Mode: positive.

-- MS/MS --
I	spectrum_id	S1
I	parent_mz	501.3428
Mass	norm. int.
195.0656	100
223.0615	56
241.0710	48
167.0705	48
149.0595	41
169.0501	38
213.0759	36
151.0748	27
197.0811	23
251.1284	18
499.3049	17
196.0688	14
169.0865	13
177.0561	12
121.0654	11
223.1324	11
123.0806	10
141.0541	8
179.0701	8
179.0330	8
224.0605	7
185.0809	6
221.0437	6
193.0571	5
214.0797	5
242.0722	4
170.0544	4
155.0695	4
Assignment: Tentative composition C27H49O8+. Another ion of the same compound would help confirm this. Eluted at 8.3 min.
Annotated peaks: 121.0654 = C8H9O+ | 123.0806 = C8H11O+ | 141.0541 = C7H9O3+ | 149.0595 = C9H9O2+ | 151.0748 = C9H11O2+ | 167.0705 = C9H11O3+ | 169.0501 = C8H9O4+ | 169.0865 = C9H13O3+ | 177.0561 = C10H9O3+ | 179.0330 = C9H7O4+ | 179.0701 = C10H11O3+ | 185.0809 = C9H13O4+ | 195.0656 = C10H11O4+ | 197.0811 = C10H13O4+ | 213.0759 = C10H13O5+ | 221.0437 = C11H9O5+ | 223.0615 = C11H11O5+ | 223.1324 = C13H19O3+ | 241.0710 = C11H13O6+ | 251.1284 = C14H19O4+

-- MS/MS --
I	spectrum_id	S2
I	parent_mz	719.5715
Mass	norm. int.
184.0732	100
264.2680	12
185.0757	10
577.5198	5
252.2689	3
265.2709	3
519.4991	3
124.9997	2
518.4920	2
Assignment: Ion C39H80N2O7P+, likely [M+H]+ of C39H79N2O7P; structure open. Eluted at 9.5 min.
Annotated peaks: 264.2680 = C18H34N+

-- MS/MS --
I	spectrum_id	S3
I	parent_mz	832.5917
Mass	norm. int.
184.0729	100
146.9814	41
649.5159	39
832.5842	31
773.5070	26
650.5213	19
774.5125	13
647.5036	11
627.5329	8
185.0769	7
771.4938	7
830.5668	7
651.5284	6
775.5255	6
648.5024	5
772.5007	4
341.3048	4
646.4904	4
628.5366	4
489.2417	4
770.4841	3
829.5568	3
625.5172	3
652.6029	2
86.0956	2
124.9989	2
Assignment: Tentative composition C46H84NNaO8P+. Eluted at 8.2 min.
Annotated peaks: 146.9814 = C2H5NaO4P+ | 773.5070 = C43H75NaO8P+ (loss of C3H9N) | 775.5255 = C43H77NaO8P+ (loss of C3H7N) | 832.5842 = C46H84NNaO8P+ (precursor)

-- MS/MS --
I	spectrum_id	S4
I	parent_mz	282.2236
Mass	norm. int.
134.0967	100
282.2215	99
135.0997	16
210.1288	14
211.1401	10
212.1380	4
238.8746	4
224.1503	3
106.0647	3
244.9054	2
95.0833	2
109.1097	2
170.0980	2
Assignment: Ion C20H28N+, likely [M+H]+ of C20H27N; structure open. This scan alone may not settle the call. Eluted at 8.1 min.
Chance of each structure for C20H27N [M+H]+: N-phenyl-4-(2,4,4-trimethylpentan-2-yl)aniline, CC(C)(C)CC(C)(C)c1ccc(Nc2ccccc2)cc1, p=0.29 | DBDPA, CC(C)(C)c1ccc(Nc2ccc(C(C)(C)C)cc2)cc1, p=0.03 | something else, p=0.68
Annotated peaks: 134.0967 = C9H12N+ (loss of C11H16) | 210.1288 = C15H16N+ (loss of C5H12) | 282.2215 = C20H28N+ (precursor)

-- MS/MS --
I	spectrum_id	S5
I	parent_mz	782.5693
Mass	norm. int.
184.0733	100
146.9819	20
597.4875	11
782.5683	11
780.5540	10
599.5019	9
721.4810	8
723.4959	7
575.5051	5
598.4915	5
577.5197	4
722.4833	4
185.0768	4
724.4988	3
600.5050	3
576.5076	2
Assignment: Tentative composition C42H82NNaO8P+. Eluted at 8.3 min.
Annotated peaks: 146.9819 = C2H5NaO4P+ | 723.4959 = C39H73NaO8P+ (loss of C3H9N) | 782.5683 = C42H82NNaO8P+ (precursor)

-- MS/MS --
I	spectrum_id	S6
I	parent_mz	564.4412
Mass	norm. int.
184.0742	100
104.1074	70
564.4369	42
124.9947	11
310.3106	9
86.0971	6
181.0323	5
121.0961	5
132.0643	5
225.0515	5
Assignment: Tentatively the lipid LPC O-22:1 (C30H62NO6P, [M+H]+). Eluted at 8.6 min.
Annotated peaks: 86.0971 = C5H12N+ | 104.1074 = C5H14NO+ | 132.0643 = C5H10NO3+ | 225.0515 = C7H14O6P+ | 310.3106 = C20H40NO+ | 564.4369 = C30H63NO6P+ (precursor)

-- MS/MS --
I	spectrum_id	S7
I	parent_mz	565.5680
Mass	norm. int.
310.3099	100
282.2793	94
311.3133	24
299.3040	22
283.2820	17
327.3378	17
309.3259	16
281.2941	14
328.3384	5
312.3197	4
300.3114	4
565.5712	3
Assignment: [M+H]+ of C36H72N2O2; probably N-[2-(hexadecanoylamino)ethyl]octadecanamide, CCCCCCCCCCCCCCCCCC(=O)NCCNC(=O)CCCCCCCCCCCCCCC or a near isomer. Eluted at 9.3 min.
Chance of each structure for C36H72N2O2 [M+H]+: N-[2-(hexadecanoylamino)ethyl]octadecanamide, CCCCCCCCCCCCCCCCCC(=O)NCCNC(=O)CCCCCCCCCCCCCCC, p=0.73 | something else, p=0.27
Annotated peaks: 281.2941 = C18H37N2+ | 282.2793 = C18H36NO+ | 299.3040 = C18H39N2O+ | 309.3259 = C20H41N2+ | 310.3099 = C20H40NO+ | 327.3378 = C20H43N2O+ | 565.5712 = C36H73N2O2+ (precursor)

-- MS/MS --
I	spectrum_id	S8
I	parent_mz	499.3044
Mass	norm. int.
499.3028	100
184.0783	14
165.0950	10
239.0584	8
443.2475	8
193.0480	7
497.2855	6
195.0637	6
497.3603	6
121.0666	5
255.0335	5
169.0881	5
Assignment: Tentative composition C28H44NaO6+. This scan alone may not settle the call. Eluted at 8.5 min.

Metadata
Source: Homo sapiens
MS platform: maXis
This injection: material: plasma
Dataset: S aureus infection biomarkers
Keywords: GNPS, Metabolomics, plasma, human
Repository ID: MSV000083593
